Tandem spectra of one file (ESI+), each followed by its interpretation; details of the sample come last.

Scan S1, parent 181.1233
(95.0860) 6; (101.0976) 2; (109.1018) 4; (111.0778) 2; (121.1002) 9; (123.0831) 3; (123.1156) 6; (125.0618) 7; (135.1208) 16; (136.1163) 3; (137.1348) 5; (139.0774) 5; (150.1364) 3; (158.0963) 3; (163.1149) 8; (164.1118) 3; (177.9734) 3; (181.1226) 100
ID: C11H17O2+; most likely C11H16O2 as [M+H]+. No structure assigned. RT = 2.9 min

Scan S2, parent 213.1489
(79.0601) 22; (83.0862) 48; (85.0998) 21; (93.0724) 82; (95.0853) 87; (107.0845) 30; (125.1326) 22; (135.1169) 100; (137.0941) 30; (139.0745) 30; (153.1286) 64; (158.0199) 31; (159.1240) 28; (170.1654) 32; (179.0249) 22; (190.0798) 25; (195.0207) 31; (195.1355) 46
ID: The ion is C12H21O3+. RT = 3.1 min

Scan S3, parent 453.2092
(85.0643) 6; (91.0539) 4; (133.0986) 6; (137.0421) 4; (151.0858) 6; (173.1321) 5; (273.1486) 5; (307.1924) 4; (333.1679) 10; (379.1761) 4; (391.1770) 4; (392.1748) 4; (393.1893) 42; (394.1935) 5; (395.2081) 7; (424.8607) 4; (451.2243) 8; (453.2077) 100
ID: Best ion formula, uncertain: C21H34NaO9+. RT = 3.2 min.
Assigned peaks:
- 453.2077 C21H34NaO9+ precursor
- 395.2081 C21H31O7+ (H3NaO2 lost)
- 393.1893 C19H30NaO7+ (C2H4O2 lost)
- 379.1761 C20H27O7+ (CH7NaO2 lost)
- 173.1321 C13H17+
- 91.0539 C7H7+
- 85.0643 C5H9O+

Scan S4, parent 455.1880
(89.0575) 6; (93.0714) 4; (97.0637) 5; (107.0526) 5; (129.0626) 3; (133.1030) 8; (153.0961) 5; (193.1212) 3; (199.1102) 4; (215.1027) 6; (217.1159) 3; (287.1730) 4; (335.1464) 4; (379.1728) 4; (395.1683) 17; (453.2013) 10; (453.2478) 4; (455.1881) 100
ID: Mass differences fit C2H4O2 to 395.1683. RT = 3.0 min

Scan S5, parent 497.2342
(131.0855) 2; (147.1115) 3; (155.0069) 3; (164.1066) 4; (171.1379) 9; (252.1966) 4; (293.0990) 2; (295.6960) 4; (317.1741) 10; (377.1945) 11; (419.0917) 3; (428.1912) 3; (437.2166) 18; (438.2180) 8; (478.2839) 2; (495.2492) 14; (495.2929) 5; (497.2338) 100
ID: By mass alone: 131.0855 C10H11+. RT = 3.5 min

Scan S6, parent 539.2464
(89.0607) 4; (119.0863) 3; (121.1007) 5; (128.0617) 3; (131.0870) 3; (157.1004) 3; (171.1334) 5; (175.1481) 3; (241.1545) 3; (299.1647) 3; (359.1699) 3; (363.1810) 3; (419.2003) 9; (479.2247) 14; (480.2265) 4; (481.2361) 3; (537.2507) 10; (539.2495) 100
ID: Best ion formula, uncertain: C20H44O14P+. The call may need more than this one scan. RT = 3.4 min

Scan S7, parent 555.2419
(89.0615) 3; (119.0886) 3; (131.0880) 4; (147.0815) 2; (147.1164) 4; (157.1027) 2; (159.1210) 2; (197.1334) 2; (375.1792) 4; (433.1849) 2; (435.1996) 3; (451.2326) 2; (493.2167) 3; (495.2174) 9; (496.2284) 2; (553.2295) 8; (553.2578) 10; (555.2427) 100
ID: Mass differences fit C6H12O6 to 375.1792. By mass alone: 147.1164 C11H15+. RT = 3.4 min

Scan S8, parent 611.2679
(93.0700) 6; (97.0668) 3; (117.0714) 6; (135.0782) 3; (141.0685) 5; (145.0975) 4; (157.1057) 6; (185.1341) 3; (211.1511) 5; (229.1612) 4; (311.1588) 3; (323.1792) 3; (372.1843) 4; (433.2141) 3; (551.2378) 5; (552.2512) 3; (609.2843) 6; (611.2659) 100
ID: Best ion formula, uncertain: C28H44NaO13+. This scan alone may not settle the call. RT = 3.4 min

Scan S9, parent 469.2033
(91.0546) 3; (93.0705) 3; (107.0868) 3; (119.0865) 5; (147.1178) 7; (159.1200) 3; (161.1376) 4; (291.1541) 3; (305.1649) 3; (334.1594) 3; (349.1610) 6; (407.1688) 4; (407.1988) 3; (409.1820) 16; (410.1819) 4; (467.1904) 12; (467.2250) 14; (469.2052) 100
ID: The ion is C21H34NaO10+. This scan alone may not settle the call. RT = 3.2 min

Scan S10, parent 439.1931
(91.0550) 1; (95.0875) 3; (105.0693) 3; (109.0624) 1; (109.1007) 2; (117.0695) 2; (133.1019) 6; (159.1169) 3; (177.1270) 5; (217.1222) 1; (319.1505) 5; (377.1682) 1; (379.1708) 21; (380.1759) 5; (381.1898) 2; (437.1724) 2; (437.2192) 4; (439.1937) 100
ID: Best ion formula, uncertain: C20H32NaO9+. RT = 3.1 min.
Assigned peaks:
- 439.1937 C20H32NaO9+ precursor
- 379.1708 C18H28NaO7+ (C2H4O2 lost)
- 319.1505 C16H24NaO5+
- 217.1222 C14H17O2+
- 177.1270 C12H17O+
- 159.1169 C12H15+
- 133.1019 C10H13+
- 117.0695 C9H9+
- 109.1007 C8H13+
- 109.0624 C5H10NaO+
- 105.0693 C8H9+
- 91.0550 C7H7+

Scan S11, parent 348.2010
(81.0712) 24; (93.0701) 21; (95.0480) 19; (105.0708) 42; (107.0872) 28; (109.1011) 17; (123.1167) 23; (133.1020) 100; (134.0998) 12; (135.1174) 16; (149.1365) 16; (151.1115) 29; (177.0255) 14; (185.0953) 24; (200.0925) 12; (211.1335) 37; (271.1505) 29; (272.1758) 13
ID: Best ion formula, uncertain: C16H30NO7+. RT = 3.0 min.
Assigned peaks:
- 211.1335 C12H19O3+
- 200.0925 C9H14NO4+
- 185.0953 C13H13O+
- 151.1115 C10H15O+
- 135.1174 C10H15+
- 133.1020 C10H13+
- 123.1167 C9H15+
- 109.1011 C8H13+
- 105.0708 C8H9+
- 95.0480 C6H7O+
- 93.0701 C7H9+
Chance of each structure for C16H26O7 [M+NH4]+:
- Picrocrocin, CC1=C(C=O)C(C)(C)CC(OC2OC(CO)C(O)C(O)C2O)C1 (0.09)
- CC1=CCC2C(OC3OC(CO)C(O)C(O)C3O)C1C2(C)CO (0.05)
- other (0.86)

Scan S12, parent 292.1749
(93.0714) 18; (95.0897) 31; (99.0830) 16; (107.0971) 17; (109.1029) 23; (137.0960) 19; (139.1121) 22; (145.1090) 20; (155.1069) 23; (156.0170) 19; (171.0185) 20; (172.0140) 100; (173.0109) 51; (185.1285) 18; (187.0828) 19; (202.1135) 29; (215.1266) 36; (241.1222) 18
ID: Best ion formula, uncertain: C13H26NO6+. This ion alone may not settle the call. Much of the strong signal is not assigned to this ion. RT = 2.9 min

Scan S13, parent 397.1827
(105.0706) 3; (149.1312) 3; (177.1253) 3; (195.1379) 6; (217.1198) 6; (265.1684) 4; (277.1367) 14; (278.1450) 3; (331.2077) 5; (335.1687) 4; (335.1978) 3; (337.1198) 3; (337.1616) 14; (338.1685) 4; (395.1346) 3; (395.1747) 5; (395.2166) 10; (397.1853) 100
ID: Best ion formula, uncertain: C18H30NaO8+. RT = 3.2 min

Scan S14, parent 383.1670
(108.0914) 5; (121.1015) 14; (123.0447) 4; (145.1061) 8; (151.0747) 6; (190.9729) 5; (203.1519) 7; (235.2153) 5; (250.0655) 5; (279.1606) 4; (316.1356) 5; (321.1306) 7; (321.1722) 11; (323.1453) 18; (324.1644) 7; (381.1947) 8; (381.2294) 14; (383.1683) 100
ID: Mass differences fit C2H4O2 to 323.1453. By mass alone: 123.0447 C7H7O2+, 121.1015 C9H13+. RT = 3.0 min

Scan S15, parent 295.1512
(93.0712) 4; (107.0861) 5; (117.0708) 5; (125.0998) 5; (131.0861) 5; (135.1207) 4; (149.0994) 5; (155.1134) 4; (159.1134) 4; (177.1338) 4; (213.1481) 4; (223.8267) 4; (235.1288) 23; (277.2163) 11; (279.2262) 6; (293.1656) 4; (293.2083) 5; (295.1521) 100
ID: Best ion formula, uncertain: C14H24NaO5+. RT = 3.1 min

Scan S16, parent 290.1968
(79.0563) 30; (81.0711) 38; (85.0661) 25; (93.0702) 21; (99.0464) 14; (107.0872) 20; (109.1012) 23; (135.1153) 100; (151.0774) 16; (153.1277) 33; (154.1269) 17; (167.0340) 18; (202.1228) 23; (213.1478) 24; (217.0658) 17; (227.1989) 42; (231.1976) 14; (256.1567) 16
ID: By mass alone: 153.1277 C10H17O+, 109.1012 C8H13+. RT = 3.1 min

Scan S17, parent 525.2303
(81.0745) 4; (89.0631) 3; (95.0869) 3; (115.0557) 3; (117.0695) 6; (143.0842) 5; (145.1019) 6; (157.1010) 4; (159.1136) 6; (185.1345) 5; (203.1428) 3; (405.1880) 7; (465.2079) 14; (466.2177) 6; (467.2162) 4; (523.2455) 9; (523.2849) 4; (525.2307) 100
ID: Best ion formula, uncertain: C24H38NaO11+. RT = 3.3 min.
Assigned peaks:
- 525.2307 C24H38NaO11+ precursor
- 465.2079 C22H34NaO9+ (C2H4O2 lost)
- 203.1428 C14H19O+
- 157.1010 C12H13+
- 145.1019 C11H13+
- 117.0695 C9H9+

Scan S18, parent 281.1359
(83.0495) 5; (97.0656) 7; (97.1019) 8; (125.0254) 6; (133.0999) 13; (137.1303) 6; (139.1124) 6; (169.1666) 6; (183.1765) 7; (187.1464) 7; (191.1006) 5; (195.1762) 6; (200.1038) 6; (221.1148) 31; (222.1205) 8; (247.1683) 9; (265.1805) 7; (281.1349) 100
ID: Best ion formula, uncertain: C13H22NaO5+. RT = 2.9 min

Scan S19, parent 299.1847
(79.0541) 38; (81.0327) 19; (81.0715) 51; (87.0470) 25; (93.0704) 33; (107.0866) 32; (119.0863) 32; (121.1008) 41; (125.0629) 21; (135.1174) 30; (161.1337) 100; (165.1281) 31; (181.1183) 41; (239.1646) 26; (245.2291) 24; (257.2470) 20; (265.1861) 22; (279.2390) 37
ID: Best ion formula, uncertain: C16H27O5+. RT = 3.3 min

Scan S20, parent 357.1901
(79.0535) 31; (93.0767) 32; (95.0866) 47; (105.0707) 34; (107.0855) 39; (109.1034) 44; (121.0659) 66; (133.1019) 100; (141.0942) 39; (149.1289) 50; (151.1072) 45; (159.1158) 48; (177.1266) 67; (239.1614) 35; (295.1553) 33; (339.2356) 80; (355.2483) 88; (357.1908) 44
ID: Best ion formula, uncertain: C18H29O7+. RT = 3.2 min

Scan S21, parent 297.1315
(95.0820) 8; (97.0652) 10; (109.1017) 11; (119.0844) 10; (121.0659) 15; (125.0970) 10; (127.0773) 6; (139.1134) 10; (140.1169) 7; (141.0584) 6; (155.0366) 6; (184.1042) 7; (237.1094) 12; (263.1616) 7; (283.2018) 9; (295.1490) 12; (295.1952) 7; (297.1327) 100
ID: Best ion formula, uncertain: C13H22NaO6+. This scan alone may not settle the call. RT = 2.9 min

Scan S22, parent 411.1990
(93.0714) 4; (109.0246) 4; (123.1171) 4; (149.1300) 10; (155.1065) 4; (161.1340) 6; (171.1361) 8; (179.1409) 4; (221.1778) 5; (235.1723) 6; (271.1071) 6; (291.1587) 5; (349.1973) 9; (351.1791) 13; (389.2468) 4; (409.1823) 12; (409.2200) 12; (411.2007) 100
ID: Best ion formula, uncertain: C19H32NaO8+. RT = 3.4 min

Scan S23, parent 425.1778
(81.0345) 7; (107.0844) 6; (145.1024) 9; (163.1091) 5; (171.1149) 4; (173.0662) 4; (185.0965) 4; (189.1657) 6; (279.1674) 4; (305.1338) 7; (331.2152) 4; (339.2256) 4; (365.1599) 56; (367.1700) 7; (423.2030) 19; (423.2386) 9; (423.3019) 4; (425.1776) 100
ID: Best ion formula, uncertain: C19H30NaO9+. RT = 3.1 min.
Assigned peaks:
- 425.1776 C19H30NaO9+ precursor
- 365.1599 C19H25O7+ (H5NaO2 lost)
- 305.1338 C15H22NaO5+
- 185.0965 C13H13O+
- 163.1091 C9H16NaO+
- 107.0844 C8H11+

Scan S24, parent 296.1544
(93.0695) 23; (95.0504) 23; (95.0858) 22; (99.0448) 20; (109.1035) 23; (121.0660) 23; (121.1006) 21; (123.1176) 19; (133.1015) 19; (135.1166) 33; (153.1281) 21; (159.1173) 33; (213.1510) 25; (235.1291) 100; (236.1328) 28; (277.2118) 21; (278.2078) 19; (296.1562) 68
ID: Best ion formula, uncertain: C14H24NaO5+. The selected precursor is its M+1 isotope peak. RT = 3.1 min

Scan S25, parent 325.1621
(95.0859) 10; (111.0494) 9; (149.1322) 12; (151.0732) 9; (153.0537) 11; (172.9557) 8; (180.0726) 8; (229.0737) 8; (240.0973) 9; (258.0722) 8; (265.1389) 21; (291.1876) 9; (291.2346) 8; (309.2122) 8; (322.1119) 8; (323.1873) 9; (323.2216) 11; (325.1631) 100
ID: Best ion formula, uncertain: C15H26NaO6+. RT = 3.2 min

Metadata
Acquired on: maXis
Run type: blank
Method: RP C18 LC-MS/MS positive, maXis qTOF
Title: AMG 500 antibiotics 09222016
